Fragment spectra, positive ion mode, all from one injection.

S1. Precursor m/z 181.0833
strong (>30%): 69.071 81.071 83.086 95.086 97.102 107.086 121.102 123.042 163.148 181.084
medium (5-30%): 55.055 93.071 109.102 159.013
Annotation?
Best ion formula, uncertain: C8H14NaO3+. This scan alone may not settle the call. (p = 0.86).
Possible structures for C8H14O3 [M+Na]+ (probability): 1-hydroxypropyl 2-methylbut-2-enoate, CC=C(C)C(=O)OC(O)CC, p=0.22 | 4-hydroxy-4-methylheptane-2,6-dione, CC(=O)CC(C)(O)CC(C)=O, p=0.07 | 1-hydroxypropyl 3-methylbut-2-enoate, CCC(O)OC(=O)C=C(C)C, p=0.05 | 6-hydroxy-6-methylheptane-2,4-dione, CC(=O)CC(=O)CC(C)(C)O, p=0.05 | something else, p=0.61
Peak assignments: 55.055 C4H7+ (C4H7NaO3 lost) | 69.071 C5H9+ (C3H5NaO3 lost) | 81.071 C6H9+ (C2H5NaO3 lost) | 83.086 C6H11+ (C2H3NaO3 lost) | 93.071 C7H9+ (CH5NaO3 lost) | 95.086 C7H11+ (CH3NaO3 lost) | 97.102 C7H13+ (CHNaO3 lost) | 107.086 C8H11+ (H3NaO3 lost) | 123.042 C5H8NaO2+ (C3H6O lost) | 181.084 precursor

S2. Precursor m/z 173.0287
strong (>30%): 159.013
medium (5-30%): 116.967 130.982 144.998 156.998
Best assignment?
Probably not a sample metabolite as such: magnesium adduct ion, MgC4H6N4ONa+. (p = 0.83).

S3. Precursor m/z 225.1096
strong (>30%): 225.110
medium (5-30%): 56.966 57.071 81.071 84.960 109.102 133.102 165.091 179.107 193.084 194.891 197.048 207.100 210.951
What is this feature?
Best ion formula, uncertain: C10H18NaO4+. This spectrum alone may not be enough to confirm it.

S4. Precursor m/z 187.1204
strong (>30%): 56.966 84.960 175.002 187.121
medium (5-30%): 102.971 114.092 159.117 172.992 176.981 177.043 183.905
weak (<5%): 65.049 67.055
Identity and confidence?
Best ion formula, uncertain: C10H16N2Na+. Another ion of the same compound would help confirm this.

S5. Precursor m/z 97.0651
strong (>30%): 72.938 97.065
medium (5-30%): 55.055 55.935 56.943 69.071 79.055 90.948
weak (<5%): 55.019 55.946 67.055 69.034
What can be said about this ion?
Neutral losses: H2O to 79.055, CO to 69.071, C2H2O to 55.055. By mass alone: 79.055 C6H7+. No formula scored well. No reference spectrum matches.

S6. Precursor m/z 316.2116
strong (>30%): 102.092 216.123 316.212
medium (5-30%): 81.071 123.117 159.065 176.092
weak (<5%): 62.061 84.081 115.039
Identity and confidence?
[M+H]+ of C16H29NO5; best candidate, uncertain: COC(=O)CCC(=O)OCCN1C(C)(C)CC(O)CC1(C)C. (p = 0.61).
Possible structures for C16H29NO5 [M+H]+ (probability): COC(=O)CCC(=O)OCCN1C(C)(C)CC(O)CC1(C)C, p=0.61 | C=C(CC(=O)OC)OOCCN1C(C)(C)CC(O)CC1(C)C, p=0.06 | COC(=O)CCC(=O)OCCN1C(C)(C)CCC(O)C1(C)C, p=0.03 | something else, p=0.30
Peak assignments: 62.061 C2H8NO+ | 81.071 C6H9+ | 84.081 C5H10N+ | 102.092 C5H12NO+ | 115.039 C5H7O3+ | 123.117 C9H15+ (C7H15NO5 lost) | 159.065 C7H11O4+ (C9H19NO lost) | 176.092 C7H14NO4+ (C9H16O lost) | 216.123 C10H18NO4+ (C6H12O lost) | 316.212 precursor

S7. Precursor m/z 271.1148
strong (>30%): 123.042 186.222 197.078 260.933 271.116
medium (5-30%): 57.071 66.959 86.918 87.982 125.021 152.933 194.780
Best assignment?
Best ion formula, uncertain: C11H20NaO6+. This spectrum alone may not be enough to confirm it.

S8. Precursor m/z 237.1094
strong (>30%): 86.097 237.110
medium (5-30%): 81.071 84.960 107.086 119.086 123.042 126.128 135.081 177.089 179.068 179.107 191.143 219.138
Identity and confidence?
Neutral losses: C2H4O2 to 177.089. By mass alone: 107.086 C8H11+. No formula scored well. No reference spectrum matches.

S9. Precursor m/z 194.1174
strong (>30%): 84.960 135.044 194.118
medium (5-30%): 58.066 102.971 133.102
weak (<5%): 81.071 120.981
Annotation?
[M]+ of C11H16NO2; best candidate, uncertain: (4-carboxyphenyl)methyl-trimethylazanium, C[N+](C)(C)Cc1ccc(C(=O)O)cc1. (p = 0.52).
Possible structures for C11H16NO2 [M]+ (probability): (4-carboxyphenyl)methyl-trimethylazanium, C[N+](C)(C)Cc1ccc(C(=O)O)cc1, p=0.52 | (3-carboxyphenyl)methyl-trimethylazanium, C[N+](C)(C)Cc1cccc(C(=O)O)c1, p=0.05 | something else, p=0.43
Peak assignments: 58.066 C3H8N+ (C8H8O2 lost) | 81.071 C6H9+ (C5H7NO2 lost) | 133.102 C10H13+ (CH3NO2 lost) | 135.044 C8H7O2+ (C3H9N lost) | 194.118 precursor

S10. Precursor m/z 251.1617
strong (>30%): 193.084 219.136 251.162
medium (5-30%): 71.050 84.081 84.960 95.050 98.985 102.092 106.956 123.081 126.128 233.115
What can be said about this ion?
Neutral losses: CH4O to 219.136. By mass alone: 102.092 C5H12NO+, 84.081 C5H10N+. Often a marker: 84.081 (lysine or pipecolate immonium); isomers are possible. No formula scored well. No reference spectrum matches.

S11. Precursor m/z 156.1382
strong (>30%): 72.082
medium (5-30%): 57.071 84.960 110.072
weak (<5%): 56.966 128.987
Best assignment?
Likely formula C9H17NO ([M+H]+, ion C9H18NO+). (p = 0.82).
Possible structures (probability): Imagabalin, CCCC(C)CC(N)CC(=O)O as [M+H-H2O]+, p=0.05 | 3-methyl-N-(2-methylprop-2-enyl)butanamide, C=C(C)CNC(=O)CC(C)C as [M+H]+, p=0.03 | 1-pyrrolidin-1-ylpentan-1-one, CCCCC(=O)N1CCCC1 as [M+H]+, p=0.03 | something else, p=0.89
Peak assignments: 57.071 C4H9+ (C5H9NO lost) | 72.082 C4H10N+ (C5H8O lost)

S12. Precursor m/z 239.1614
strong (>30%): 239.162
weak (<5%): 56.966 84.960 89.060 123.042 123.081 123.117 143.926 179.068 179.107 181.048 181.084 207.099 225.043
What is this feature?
Best ion formula, uncertain: C12H24NaO3+. This spectrum alone may not be enough to confirm it.

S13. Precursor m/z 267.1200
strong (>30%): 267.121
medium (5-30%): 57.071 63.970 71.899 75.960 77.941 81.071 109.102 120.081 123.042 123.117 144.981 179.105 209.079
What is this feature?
By mass alone: 123.117 C9H15+, 109.102 C8H13+, 81.071 C6H9+. No formula scored well. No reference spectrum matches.

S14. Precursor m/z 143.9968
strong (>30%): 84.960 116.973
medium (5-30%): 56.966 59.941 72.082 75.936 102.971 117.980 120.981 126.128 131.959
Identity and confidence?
Likely inorganic or metal-containing ion. (p = 0.80).

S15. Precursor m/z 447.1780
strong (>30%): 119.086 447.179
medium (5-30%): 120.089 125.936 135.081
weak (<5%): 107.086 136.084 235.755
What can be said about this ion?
By mass alone: 135.081 C9H11O+, 119.086 C9H11+, 107.086 C8H11+. No formula scored well. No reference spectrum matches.

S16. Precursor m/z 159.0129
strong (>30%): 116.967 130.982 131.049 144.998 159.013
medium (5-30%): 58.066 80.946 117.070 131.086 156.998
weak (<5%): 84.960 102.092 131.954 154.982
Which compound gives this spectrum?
Likely inorganic or metal-containing ion. (p = 0.80).

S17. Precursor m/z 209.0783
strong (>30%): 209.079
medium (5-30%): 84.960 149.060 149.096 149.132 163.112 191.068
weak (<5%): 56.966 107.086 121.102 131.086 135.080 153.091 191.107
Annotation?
Best ion formula, uncertain: C9H14NaO4+. This spectrum alone may not be enough to confirm it.

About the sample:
MS platform: Q Exactive
Preparation in this study: Chemical standards in plate wells, analysed by LC-MS/MS on a Q Exactive.
Material: chemical standards (plate 2)
Method: Q Exactive, re-run after instrument repair
Run type: standard
Dataset: MSMS-Chooser - GNPS00002 CORRECT
